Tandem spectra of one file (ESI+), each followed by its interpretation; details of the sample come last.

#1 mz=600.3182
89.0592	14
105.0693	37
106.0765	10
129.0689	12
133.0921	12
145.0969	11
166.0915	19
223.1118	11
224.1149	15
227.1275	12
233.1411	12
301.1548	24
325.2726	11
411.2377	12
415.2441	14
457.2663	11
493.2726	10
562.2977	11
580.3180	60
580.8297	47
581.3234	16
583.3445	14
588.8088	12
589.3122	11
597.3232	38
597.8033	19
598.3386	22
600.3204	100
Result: Small ions: 145.0969 C6H13N2O2+, 129.0689 C10H9+, 105.0693 C8H9+, 89.0592 C4H9O2+. Possible markers: 89.0592 (polyethylene glycol unit). tR 5.2 min.

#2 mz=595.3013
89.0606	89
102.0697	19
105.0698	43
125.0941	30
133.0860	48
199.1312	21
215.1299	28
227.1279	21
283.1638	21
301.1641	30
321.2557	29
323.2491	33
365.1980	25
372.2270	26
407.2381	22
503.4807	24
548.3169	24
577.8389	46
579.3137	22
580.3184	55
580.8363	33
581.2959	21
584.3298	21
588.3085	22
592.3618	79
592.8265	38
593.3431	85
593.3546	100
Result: Small ions: 105.0698 C8H9+. tR 5.2 min.

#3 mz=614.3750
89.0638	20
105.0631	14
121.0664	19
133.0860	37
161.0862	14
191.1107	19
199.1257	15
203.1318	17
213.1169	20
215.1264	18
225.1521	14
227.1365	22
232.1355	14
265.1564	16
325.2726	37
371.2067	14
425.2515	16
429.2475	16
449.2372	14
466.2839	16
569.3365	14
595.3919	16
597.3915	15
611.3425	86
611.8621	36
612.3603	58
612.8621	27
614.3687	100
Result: Unassigned. tR 5.3 min.

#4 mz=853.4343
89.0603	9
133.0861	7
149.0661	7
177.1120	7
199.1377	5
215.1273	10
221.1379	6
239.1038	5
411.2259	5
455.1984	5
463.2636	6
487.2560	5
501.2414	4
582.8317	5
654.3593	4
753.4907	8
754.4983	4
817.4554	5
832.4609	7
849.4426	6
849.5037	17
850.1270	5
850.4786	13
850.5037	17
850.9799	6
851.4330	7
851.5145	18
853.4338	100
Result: Neutral losses: HCl to 817.4554. Small ions: 89.0603 C4H9O2+. Possible markers: 89.0603 (polyethylene glycol unit). tR 5.4 min.

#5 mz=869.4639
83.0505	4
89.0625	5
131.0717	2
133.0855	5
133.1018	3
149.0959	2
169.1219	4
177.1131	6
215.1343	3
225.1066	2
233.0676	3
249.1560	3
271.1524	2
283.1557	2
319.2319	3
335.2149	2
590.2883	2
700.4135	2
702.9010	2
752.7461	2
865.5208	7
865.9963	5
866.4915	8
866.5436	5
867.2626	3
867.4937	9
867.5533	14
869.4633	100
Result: Small ions: 169.1219 C10H17O2+, 149.0959 C10H13O+. tR 5.5 min.

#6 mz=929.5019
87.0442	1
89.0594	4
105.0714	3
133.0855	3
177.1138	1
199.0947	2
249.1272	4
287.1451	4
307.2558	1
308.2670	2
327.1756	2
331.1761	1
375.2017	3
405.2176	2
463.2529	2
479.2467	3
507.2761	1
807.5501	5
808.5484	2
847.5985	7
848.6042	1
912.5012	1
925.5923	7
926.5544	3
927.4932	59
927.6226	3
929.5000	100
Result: Small ions: 89.0594 C4H9O2+. tR 5.8 min.

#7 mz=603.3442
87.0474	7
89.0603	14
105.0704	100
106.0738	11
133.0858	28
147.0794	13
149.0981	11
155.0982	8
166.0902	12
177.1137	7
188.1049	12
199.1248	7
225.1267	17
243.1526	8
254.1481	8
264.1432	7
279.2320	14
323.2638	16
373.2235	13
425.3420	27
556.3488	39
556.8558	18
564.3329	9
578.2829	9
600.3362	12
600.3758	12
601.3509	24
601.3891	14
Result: Small ions: 105.0704 C8H9+. tR 5.9 min.

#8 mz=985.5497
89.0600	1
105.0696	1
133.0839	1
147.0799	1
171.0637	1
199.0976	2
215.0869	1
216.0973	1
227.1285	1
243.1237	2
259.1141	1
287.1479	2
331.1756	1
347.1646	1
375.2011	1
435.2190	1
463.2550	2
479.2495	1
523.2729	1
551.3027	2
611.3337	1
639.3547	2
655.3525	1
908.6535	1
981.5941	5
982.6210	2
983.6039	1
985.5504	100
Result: Small ions: 105.0696 C8H9+, 89.0600 C4H9O2+. Possible markers: 89.0600 (polyethylene glycol unit). tR 5.9 min.

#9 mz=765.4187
127.0369	1	C4H8NaO3+
133.0866	1
171.0652	2	C8H11O4+
185.0783	1	C7H14NaO4+
188.0684	1
199.0916	2
215.0875	1
227.1283	1	C12H19O4+
232.0942	1
243.1216	1	C12H19O5+
259.1153	1	C10H20NaO6+
262.1028	1
303.1437	1	C14H23O7+
307.2649	1
331.1705	2
332.1765	1
347.1671	2	C14H28NaO8+
375.2052	1
391.1920	1	C16H32NaO9+
419.2220	2	C27H31O4+
435.2213	2
463.2540	1	C22H39O10+
761.4966	2
762.4605	1
762.5001	1
763.4421	1
763.5023	1
765.4190	100	C42H62NaO11+ (precursor)
Result: Ion formula probably C42H62NaO11+. (p = 0.59). tR 6.0 min.
Chance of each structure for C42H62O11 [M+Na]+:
CC(C)(c1ccccc1)c1cc(C(C)(C)c2ccccc2)c(OCCOCCOCCOCCOCCO)cc1OCCOCCOCCOCCO (0.10)
none of these (0.90)

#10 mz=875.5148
79.0522	4
87.0439	7	C4H7O2+
89.0602	31
105.0696	49	C8H9+
106.0727	7
121.0672	5
131.0730	6
131.0853	9	C10H11+
133.0859	42
147.0802	15	C10H11O+
149.0953	4	C10H13O+
175.0975	6
177.1126	29
221.1367	6
225.1275	41	C16H17O+
226.1265	6
251.1431	6	C18H19O+
265.1655	4
269.1537	9	C18H21O2+
309.1958	4
353.2155	6	C16H33O8+
373.2152	17	C26H29O2+
374.2212	5
397.2415	5	C18H37O9+
441.2693	4	C20H41O10+
771.4521	8	C40H67O14+ loss of C8H8
772.4541	7	C47H64O9+•
875.5132	100	C48H75O14+ (precursor)
Result: Likely formula C48H74O14 ([M+H]+, ion C48H75O14+). (p = 0.75). tR 6.0 min.
Chance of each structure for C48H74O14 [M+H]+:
CC(c1ccccc1)c1ccc(OCCOCCOCCOCCOCCOCCOCCOCCOCCOCCOCCOCCOCCO)c(C(C)c2ccccc2)c1 (0.18)
none of these (0.82)

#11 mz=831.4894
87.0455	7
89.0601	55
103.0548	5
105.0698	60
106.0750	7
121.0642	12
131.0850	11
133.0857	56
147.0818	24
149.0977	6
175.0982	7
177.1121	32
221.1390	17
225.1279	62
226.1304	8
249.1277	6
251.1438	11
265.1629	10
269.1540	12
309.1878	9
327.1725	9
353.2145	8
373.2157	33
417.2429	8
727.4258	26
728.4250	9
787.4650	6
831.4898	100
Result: Small ions: 131.0850 C10H11+, 105.0698 C8H9+, 89.0601 C4H9O2+. Possible markers: 89.0601 (polyethylene glycol unit). tR 6.0 min.

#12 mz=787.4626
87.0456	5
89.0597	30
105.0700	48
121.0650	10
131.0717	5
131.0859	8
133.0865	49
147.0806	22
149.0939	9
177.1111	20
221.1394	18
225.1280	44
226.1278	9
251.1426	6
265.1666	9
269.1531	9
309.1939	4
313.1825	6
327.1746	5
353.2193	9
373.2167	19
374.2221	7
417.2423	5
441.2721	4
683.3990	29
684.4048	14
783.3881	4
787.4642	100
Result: Small ions: 131.0859 C10H11+, 121.0650 C8H9O+, 105.0700 C8H9+, 89.0597 C4H9O2+. Possible markers: 89.0597 (polyethylene glycol unit). tR 6.0 min.

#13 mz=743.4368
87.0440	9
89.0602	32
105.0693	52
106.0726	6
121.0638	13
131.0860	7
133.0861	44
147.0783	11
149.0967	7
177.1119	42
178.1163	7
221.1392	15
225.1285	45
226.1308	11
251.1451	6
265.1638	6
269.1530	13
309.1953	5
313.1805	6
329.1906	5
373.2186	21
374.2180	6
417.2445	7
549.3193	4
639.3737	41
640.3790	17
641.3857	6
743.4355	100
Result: Small ions: 131.0860 C10H11+, 105.0693 C8H9+, 89.0602 C4H9O2+, 87.0440 C4H7O2+. Possible markers: 89.0602 (polyethylene glycol unit). tR 6.0 min.

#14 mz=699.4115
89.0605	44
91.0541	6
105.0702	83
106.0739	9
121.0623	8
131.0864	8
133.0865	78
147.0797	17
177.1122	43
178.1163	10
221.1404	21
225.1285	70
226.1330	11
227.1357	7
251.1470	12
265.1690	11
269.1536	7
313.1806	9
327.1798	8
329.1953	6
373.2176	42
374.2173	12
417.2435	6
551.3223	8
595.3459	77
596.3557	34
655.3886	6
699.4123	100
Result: Small ions: 105.0702 C8H9+, 91.0541 C7H7+. tR 6.0 min.

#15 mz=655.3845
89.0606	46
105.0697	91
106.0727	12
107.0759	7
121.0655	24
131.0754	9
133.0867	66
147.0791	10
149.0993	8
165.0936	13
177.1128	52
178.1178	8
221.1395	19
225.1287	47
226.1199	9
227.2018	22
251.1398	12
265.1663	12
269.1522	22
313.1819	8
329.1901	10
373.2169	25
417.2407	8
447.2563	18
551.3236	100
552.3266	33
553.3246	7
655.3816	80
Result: Small ions: 105.0697 C8H9+. tR 6.1 min.
